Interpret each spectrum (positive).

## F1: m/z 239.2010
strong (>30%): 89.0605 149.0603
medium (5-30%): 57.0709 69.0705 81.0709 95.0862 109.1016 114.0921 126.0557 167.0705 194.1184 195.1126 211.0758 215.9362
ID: C15H27O2+; most likely C15H26O2 as [M+H]+. No structure assigned. It comes off at 773 s.

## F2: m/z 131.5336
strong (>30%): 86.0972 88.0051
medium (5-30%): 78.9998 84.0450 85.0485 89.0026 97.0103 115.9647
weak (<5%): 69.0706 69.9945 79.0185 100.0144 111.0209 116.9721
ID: Not annotated. It comes off at 773 s.

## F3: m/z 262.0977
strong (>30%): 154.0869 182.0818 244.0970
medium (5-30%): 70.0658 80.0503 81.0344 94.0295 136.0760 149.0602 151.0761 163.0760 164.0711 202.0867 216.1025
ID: Fragments with one fitting formula: 154.0869 C8H12NO2+, 136.0760 C8H10NO+, 94.0295 C5H4NO+, 81.0344 C5H5O+, 80.0503 C5H6N+, 70.0658 C4H8N+. It comes off at 773 s.

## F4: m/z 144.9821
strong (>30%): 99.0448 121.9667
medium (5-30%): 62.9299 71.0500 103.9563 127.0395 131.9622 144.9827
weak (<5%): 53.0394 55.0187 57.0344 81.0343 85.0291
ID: Likely inorganic or metal-containing ion. Estimated probability 0.80. It comes off at 773 s.

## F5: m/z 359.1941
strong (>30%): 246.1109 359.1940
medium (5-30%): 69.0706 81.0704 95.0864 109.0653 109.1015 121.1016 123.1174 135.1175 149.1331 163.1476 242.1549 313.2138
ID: Fragments with one fitting formula: 149.1331 C11H17+, 135.1175 C10H15+, 123.1174 C9H15+, 121.1016 C9H13+, 109.1015 C8H13+, 109.0653 C7H9O+, 95.0864 C7H11+, 81.0704 C6H9+, 69.0706 C5H9+. It comes off at 773 s.

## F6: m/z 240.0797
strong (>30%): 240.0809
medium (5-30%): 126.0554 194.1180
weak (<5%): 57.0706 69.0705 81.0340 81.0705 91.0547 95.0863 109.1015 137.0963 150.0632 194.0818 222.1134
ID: Fragments with one fitting formula: 126.0554 C6H8NO2+, 109.1015 C8H13+, 95.0863 C7H11+, 91.0547 C7H7+, 81.0705 C6H9+, 81.0340 C5H5O+, 69.0705 C5H9+, 57.0706 C4H9+. It comes off at 774 s.

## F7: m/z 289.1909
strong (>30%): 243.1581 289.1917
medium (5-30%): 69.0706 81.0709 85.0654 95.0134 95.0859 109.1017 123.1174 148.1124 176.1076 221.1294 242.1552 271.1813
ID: Tentative composition C17H25N2O2+. It comes off at 774 s.

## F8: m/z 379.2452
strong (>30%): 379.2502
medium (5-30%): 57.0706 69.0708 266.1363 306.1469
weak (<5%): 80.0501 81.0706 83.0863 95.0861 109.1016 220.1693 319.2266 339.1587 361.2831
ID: Losses from the precursor: C2H4O2 to 319.2266. Fragments with one fitting formula: 109.1016 C8H13+, 95.0861 C7H11+, 83.0863 C6H11+, 81.0706 C6H9+, 80.0501 C5H6N+, 69.0708 C5H9+, 57.0706 C4H9+. It comes off at 774 s.

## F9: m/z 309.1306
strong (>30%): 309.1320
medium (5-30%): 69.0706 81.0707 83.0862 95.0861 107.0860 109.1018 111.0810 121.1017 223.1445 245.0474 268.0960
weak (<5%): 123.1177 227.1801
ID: Tentative composition C14H22NaO6+. Estimated probability 0.59. It comes off at 774 s.
Peaks:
- m/z 69.0706 C5H9+
- m/z 81.0707 C6H9+
- m/z 83.0862 C6H11+
- m/z 95.0861 C7H11+
- m/z 107.0860 C8H11+
- m/z 109.1018 C8H13+
- m/z 111.0810 C7H11O+ (C7H11NaO5 lost)
- m/z 121.1017 C9H13+ (C5H9NaO6 lost)
- m/z 123.1177 C9H15+ (C5H7NaO6 lost)
- m/z 309.1320 precursor

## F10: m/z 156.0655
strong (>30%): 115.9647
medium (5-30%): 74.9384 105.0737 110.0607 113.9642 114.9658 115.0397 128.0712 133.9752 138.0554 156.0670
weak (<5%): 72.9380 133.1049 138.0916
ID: Tentative composition C7H10NO3+. May be an in-source fragment. Much of the strong signal is not assigned to this ion. It comes off at 774 s.

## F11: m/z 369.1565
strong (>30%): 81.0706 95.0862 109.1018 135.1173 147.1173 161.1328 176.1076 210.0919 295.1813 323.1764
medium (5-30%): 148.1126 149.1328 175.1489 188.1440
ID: Fragments with one fitting formula: 161.1328 C12H17+, 149.1328 C11H17+, 148.1126 C10H14N+, 147.1173 C11H15+, 135.1173 C10H15+, 109.1018 C8H13+, 95.0862 C7H11+, 81.0706 C6H9+. It comes off at 774 s.

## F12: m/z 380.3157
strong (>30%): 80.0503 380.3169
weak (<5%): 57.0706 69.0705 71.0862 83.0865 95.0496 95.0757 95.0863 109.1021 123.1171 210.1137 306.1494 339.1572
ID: Tentative composition C23H42NO3+. Estimated probability 0.56. It comes off at 774 s.
Peaks:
- m/z 69.0705 C5H9+
- m/z 71.0862 C5H11+
- m/z 80.0503 C5H6N+
- m/z 83.0865 C6H11+
- m/z 95.0496 C6H7O+
- m/z 109.1021 C8H13+
- m/z 380.3169 precursor

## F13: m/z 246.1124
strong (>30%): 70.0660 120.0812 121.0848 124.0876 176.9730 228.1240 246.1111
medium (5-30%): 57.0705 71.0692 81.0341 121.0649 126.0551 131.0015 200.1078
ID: Tentative composition C14H16NO3+. It comes off at 775 s.

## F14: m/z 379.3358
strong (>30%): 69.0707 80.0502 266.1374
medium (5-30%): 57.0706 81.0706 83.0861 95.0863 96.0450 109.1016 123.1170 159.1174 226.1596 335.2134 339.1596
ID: Tentative composition C28H43+. This spectrum alone may not be enough to confirm it. It comes off at 775 s.

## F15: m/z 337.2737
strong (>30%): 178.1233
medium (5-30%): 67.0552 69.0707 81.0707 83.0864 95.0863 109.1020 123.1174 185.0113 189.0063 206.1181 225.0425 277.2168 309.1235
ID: Ion formula C21H37O3+; adduct and structure open. Much of the strong signal is not assigned to this ion. It comes off at 775 s.

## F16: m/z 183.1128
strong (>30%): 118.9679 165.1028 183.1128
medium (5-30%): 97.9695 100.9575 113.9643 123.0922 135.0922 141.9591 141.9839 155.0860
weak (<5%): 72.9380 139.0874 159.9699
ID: Tentative composition C9H15N2O2+. It comes off at 775 s.

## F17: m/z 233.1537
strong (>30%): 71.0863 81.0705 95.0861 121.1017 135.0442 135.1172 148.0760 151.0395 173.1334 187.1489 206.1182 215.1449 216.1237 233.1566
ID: Losses from the precursor: H2O to 215.1449, CH2O2 to 187.1489, C2H4O2 to 173.1334. Fragments with one fitting formula: 173.1334 C13H17+, 135.1172 C10H15+, 121.1017 C9H13+, 95.0861 C7H11+, 81.0705 C6H9+, 71.0863 C5H11+. It comes off at 775 s.

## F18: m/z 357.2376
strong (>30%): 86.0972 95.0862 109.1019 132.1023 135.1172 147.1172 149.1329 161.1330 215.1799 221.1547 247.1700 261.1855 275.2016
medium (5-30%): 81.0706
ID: Fragments with one fitting formula: 161.1330 C12H17+, 149.1329 C11H17+, 147.1172 C11H15+, 135.1172 C10H15+, 132.1023 C6H14NO2+, 109.1019 C8H13+, 95.0862 C7H11+, 86.0972 C5H12N+, 81.0706 C6H9+. Commonly read as 86.0972 (leucine or isoleucine immonium), though other structures fit. Ranked ion formulas (unconfirmed): C18H33N2O5+ 0.35. It comes off at 776 s.

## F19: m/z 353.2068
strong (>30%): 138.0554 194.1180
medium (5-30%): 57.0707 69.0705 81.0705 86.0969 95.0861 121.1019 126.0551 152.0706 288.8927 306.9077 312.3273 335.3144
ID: Tentative composition C18H29N2O5+. This spectrum alone may not be enough to confirm it. Estimated probability 0.75. It comes off at 776 s.
Peaks:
- m/z 57.0707 C4H9+
- m/z 69.0705 C5H9+
- m/z 81.0705 C6H9+
- m/z 86.0969 C5H12N+
- m/z 95.0861 C7H11+
- m/z 121.1019 C9H13+
- m/z 126.0551 C6H8NO2+
- m/z 138.0554 C7H8NO2+
- m/z 152.0706 C8H10NO2+
- m/z 194.1180 C11H16NO2+ (C7H13NO3 lost)

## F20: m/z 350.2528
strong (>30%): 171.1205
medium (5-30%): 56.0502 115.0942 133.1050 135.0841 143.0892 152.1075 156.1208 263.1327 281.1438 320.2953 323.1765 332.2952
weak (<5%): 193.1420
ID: Fragments with one fitting formula: 152.1075 C9H14NO+, 56.0502 C3H6N+. It comes off at 777 s.

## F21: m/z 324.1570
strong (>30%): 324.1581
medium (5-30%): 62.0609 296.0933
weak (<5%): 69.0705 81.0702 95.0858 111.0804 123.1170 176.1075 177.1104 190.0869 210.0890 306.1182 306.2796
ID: Tentative composition C18H23NNaO3+. This ion alone may not settle the call. Estimated probability 0.53. It comes off at 777 s.
Peaks:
- m/z 62.0609 C2H8NO+
- m/z 69.0705 C5H9+
- m/z 81.0702 C6H9+
- m/z 95.0858 C7H11+
- m/z 111.0804 C7H11O+
- m/z 123.1170 C9H15+
- m/z 176.1075 C11H14NO+ (C7H9NaO2 lost)
- m/z 190.0869 C11H12NO2+ (C7H11NaO lost)
- m/z 210.0890 C12H13NNaO+ (C6H10O2 lost)
- m/z 324.1581 precursor

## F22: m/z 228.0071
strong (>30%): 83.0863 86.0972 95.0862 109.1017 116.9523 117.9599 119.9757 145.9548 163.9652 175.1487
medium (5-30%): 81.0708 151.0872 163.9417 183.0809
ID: Unknown. It comes off at 777 s.

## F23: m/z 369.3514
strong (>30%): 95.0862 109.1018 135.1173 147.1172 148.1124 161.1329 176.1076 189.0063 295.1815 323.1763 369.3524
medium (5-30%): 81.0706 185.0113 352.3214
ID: Ion formula C27H45+; adduct and structure open. It comes off at 777 s.

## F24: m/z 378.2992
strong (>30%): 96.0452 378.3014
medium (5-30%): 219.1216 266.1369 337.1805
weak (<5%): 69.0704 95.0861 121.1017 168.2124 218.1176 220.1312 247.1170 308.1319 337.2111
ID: Tentative composition C23H40NO3+. This ion alone may not settle the call. Estimated probability 0.66. It comes off at 778 s.
Peaks:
- m/z 69.0704 C5H9+
- m/z 95.0861 C7H11+
- m/z 96.0452 C5H6NO+
- m/z 121.1017 C9H13+
- m/z 378.3014 precursor

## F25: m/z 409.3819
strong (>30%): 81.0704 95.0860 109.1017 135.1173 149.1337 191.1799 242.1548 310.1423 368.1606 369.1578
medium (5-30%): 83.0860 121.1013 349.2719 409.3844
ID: Tentative composition C30H49+. This scan alone may not settle the call. Estimated probability 0.57. It comes off at 778 s.
Peaks:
- m/z 81.0704 C6H9+
- m/z 83.0860 C6H11+
- m/z 95.0860 C7H11+
- m/z 109.1017 C8H13+
- m/z 121.1013 C9H13+
- m/z 135.1173 C10H15+
- m/z 149.1337 C11H17+
- m/z 191.1799 C14H23+
- m/z 409.3844 precursor

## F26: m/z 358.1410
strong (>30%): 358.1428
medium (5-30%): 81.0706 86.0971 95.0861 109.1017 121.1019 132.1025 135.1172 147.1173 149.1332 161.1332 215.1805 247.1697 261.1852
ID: Tentative composition C21H21NNaO3+. This ion alone may not settle the call. Estimated probability 0.74. It comes off at 779 s.
Peaks:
- m/z 81.0706 C6H9+
- m/z 86.0971 C5H12N+
- m/z 95.0861 C7H11+
- m/z 109.1017 C8H13+
- m/z 121.1019 C9H13+
- m/z 132.1025 C6H14NO2+
- m/z 135.1172 C10H15+
- m/z 147.1173 C11H15+
- m/z 149.1332 C11H17+
- m/z 161.1332 C12H17+ (C9H4NNaO3 lost)
- m/z 358.1428 precursor

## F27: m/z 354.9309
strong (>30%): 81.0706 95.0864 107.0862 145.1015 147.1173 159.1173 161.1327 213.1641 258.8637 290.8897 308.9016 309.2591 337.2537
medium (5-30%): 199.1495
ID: Fragments with one fitting formula: 147.1173 C11H15+, 145.1015 C11H13+, 107.0862 C8H11+, 95.0864 C7H11+, 81.0706 C6H9+. It comes off at 779 s.

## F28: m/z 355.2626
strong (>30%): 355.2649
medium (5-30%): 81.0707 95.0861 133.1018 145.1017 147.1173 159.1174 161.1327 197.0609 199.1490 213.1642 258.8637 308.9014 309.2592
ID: C24H35O2+; most likely C24H38O4 as [M+H-2H2O]+. No structure assigned. Estimated probability 0.78. It comes off at 779 s.
Peaks:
- m/z 81.0707 C6H9+
- m/z 95.0861 C7H11+
- m/z 133.1018 C10H13+
- m/z 145.1017 C11H13+
- m/z 147.1173 C11H15+
- m/z 159.1174 C12H15+ (C12H20O2 lost)
- m/z 161.1327 C12H17+ (C12H18O2 lost)
- m/z 199.1490 C15H19+ (C9H16O2 lost)
- m/z 213.1642 C16H21+ (C8H14O2 lost)
- m/z 309.2592 C23H33+ (CH2O2 lost)
- m/z 355.2649 precursor

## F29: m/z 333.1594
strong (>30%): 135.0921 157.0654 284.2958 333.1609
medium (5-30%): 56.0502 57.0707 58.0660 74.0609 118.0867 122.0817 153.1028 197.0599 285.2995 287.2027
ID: Fragments with one fitting formula: 153.1028 C8H13N2O+, 135.0921 C8H11N2+, 122.0817 C4H12NO3+, 118.0867 C5H12NO2+, 74.0609 C3H8NO+, 57.0707 C4H9+, 56.0502 C3H6N+. It comes off at 780 s.

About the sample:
Source given for the study: cereal vinegar sediment (food)
Acquired on: Q Exactive HF-X
Study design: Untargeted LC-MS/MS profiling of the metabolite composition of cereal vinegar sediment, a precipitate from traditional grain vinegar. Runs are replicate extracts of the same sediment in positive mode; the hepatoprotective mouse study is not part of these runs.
Extract: 80% methanol
Method: positive mode, HSS T3, Q Exactive HF-X
Material: cereal vinegar sediment
Project: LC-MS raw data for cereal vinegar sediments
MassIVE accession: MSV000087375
